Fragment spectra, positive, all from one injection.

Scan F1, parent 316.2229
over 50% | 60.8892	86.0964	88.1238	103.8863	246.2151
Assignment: Composition C15H30N3O4+; not identified further. A better scan would help confirm this. Much of the strong signal is not assigned to this ion. RT = 197 s CE 50.

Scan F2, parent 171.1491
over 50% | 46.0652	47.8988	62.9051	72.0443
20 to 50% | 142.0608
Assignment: Tentative composition C9H19N2O+. Estimated probability 0.86. RT = 196 s CE 50.
Fragment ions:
  m/z 46.0652 C2H8N+
  m/z 72.0443 C3H6NO+ (C6H13N lost)

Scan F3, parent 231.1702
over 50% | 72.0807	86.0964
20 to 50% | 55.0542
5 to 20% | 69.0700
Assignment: Tentatively ValylIsoleucine, CCC(C)C(NC(=O)C(N)C(C)C)C(=O)O or a related isomer (C11H22N2O3, [M+H]+). Estimated probability 0.55. RT = 197 s CE 50.
Fragment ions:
  m/z 55.0542 C4H7+
  m/z 69.0700 C5H9+
  m/z 72.0807 C4H10N+
  m/z 86.0964 C5H12N+

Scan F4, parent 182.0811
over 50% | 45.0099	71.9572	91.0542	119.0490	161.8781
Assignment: Tentative composition C9H12NO3+. Much of the strong signal is not assigned to this ion. RT = 196 s CE 50.

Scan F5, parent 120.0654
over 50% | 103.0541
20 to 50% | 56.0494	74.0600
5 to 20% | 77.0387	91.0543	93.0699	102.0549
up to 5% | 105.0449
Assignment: Composition C4H10NO3+; not identified further. RT = 197 s CE 50.

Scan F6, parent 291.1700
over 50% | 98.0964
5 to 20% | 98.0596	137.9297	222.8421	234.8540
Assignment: Tentative composition C16H23N2O3+. Estimated probability 0.68. RT = 195 s CE 50.
Chance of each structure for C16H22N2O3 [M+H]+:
  ethyl piperidinoacetylaminobenzoate, CCOC(=O)c1ccc(NC(=O)CN2CCCCC2)cc1, p=30%
  something else, p=70%
Fragment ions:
  m/z 98.0596 C5H8NO+
  m/z 98.0964 C6H12N+

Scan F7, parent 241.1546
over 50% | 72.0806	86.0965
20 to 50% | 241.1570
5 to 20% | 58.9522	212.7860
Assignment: Tentative composition C12H21N2O3+. Estimated probability 0.86. RT = 196 s CE 50.
Fragment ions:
  m/z 72.0806 C4H10N+
  m/z 86.0965 C5H12N+
  m/z 241.1570 C12H21N2O3+ precursor

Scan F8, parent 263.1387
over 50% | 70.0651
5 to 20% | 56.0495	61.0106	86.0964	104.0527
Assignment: Tentatively Prolylyphenylalanine, O=C(O)C(Cc1ccccc1)NC(=O)C1CCCN1 or a related isomer (C14H18N2O3, [M+H]+). A better scan would help confirm this. Estimated probability 0.63. The spectrum may be mixed. RT = 195 s CE 50.
Chance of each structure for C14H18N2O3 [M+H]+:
  Prolylyphenylalanine, O=C(O)C(Cc1ccccc1)NC(=O)C1CCCN1, p=63%
  something else, p=37%
Fragment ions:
  m/z 56.0495 C3H6N+
  m/z 70.0651 C4H8N+
  m/z 86.0964 C5H12N+

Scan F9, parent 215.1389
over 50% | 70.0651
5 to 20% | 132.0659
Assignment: Tentative composition C10H19N2O3+. Estimated probability 0.67. RT = 197 s CE 50.
Fragment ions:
  m/z 70.0651 C4H8N+
  m/z 132.0659 C5H10NO3+ (C5H9N lost)

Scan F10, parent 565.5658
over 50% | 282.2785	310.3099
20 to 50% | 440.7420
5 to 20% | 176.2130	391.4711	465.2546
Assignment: Tentative composition C36H73N2O2+. Estimated probability 0.73. RT = 196 s CE 50.
Chance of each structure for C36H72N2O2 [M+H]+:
  N-[2-(hexadecanoylamino)ethyl]octadecanamide, CCCCCCCCCCCCCCCCCC(=O)NCCNC(=O)CCCCCCCCCCCCCCC, p=16%
  N-[4-(hexadecanoylamino)butyl]hexadecanamide, CCCCCCCCCCCCCCCC(=O)NCCCCNC(=O)CCCCCCCCCCCCCCC, p=4%
  something else, p=80%
Fragment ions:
  m/z 282.2785 C18H36NO+
  m/z 310.3099 C20H40NO+

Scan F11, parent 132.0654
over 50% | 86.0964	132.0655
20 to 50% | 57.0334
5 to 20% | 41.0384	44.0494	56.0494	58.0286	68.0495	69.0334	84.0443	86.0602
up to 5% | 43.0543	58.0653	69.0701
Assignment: Composition C5H10NO3+; not identified further. The spectrum may be mixed. RT = 197 s CE 50.

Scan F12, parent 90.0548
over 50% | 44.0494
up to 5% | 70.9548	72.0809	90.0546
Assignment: Ion C3H8NO2+, likely [M+H]+ of C3H7NO2; structure open. Estimated probability 0.73. RT = 197 s CE 50.
Chance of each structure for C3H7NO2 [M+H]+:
  Alanine, CC(N)C(=O)O, p=26%
  Sarcosine, CNCC(=O)O, p=3%
  something else, p=71%
Fragment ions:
  m/z 44.0494 C2H6N+ (CH2O2 lost)
  m/z 90.0546 C3H8NO2+ precursor

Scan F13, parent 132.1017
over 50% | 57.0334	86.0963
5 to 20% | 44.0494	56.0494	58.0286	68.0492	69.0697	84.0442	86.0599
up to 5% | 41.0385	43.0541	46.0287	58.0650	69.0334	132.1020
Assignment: Likely Leucine, CC(C)CC(N)C(=O)O or a close isomer (C6H13NO2, [M+H]+). Estimated probability 0.83. RT = 196 s CE 50.
Chance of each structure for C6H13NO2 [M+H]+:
  Leucine, CC(C)CC(N)C(=O)O, p=83%
  something else, p=17%
Fragment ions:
  m/z 44.0494 C2H6N+ (C4H8O2 lost)
  m/z 46.0287 CH4NO+ (C5H10O lost)
  m/z 56.0494 C3H6N+ (C3H8O2 lost)
  m/z 57.0334 C3H5O+ (C3H9NO lost)
  m/z 58.0286 C2H4NO+ (C4H10O lost)
  m/z 58.0650 C3H8N+ (C3H6O2 lost)
  m/z 68.0492 C4H6N+ (C2H8O2 lost)
  m/z 69.0697 C5H9+ (CH5NO2 lost)
  m/z 84.0442 C4H6NO+ (C2H8O lost)
  m/z 86.0599 C4H8NO+ (C2H6O lost)
  m/z 86.0963 C5H12N+ (CH2O2 lost)
  m/z 132.1020 C6H14NO2+ precursor

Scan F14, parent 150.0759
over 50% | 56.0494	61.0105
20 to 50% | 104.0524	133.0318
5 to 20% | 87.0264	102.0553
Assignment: Ion C5H12NO4+, likely [M+H]+ of C5H11NO4; structure open. Much of the strong signal is not assigned to this ion. The spectrum may be mixed. RT = 197 s CE 50.

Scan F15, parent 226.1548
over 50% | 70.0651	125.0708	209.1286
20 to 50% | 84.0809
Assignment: Ion C11H20N3O2+, likely [M+H]+ of C11H19N3O2; structure open. Estimated probability 0.82. RT = 195 s CE 50.
Chance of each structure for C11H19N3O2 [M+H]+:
  NCCCCC1NC(=O)C2CCCN2C1=O, p=30%
  something else, p=70%
Fragment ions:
  m/z 70.0651 C4H8N+
  m/z 84.0809 C5H10N+
  m/z 125.0708 C6H9N2O+
  m/z 209.1286 C11H17N2O2+ (NH3 lost)

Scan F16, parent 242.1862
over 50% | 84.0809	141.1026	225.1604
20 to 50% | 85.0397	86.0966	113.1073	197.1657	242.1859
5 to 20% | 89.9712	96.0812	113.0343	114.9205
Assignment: Ion C12H24N3O2+, likely [M+H]+ of C12H23N3O2; structure open. Estimated probability 0.72. RT = 196 s CE 50.
Chance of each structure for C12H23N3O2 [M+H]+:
  3-(4-aminobutyl)-6-(2-methylpropyl)piperazine-2,5-dione, CC(C)CC1NC(=O)C(CCCCN)NC1=O, p=34%
  3-(4-aminobutyl)-6-[(2S)-butan-2-yl]piperazine-2,5-dione, CCC(C)C1NC(=O)C(CCCCN)NC1=O (in silico), p=12%
  something else, p=54%
Fragment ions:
  m/z 84.0809 C5H10N+
  m/z 85.0397 C3H5N2O+
  m/z 86.0966 C5H12N+
  m/z 96.0812 C6H10N+
  m/z 113.0343 C4H5N2O2+
  m/z 113.1073 C6H13N2+
  m/z 141.1026 C7H13N2O+
  m/z 197.1657 C11H21N2O+ (CH3NO lost)
  m/z 225.1604 C12H21N2O2+ (NH3 lost)
  m/z 242.1859 C12H24N3O2+ precursor

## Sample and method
Species: Escherichia coli
MS platform: Thermo Orbitrap Exploris 240
Run details: time: 4 h; strain: clinical isolate; material: culture supernatant; dose: 4x MIC
Study: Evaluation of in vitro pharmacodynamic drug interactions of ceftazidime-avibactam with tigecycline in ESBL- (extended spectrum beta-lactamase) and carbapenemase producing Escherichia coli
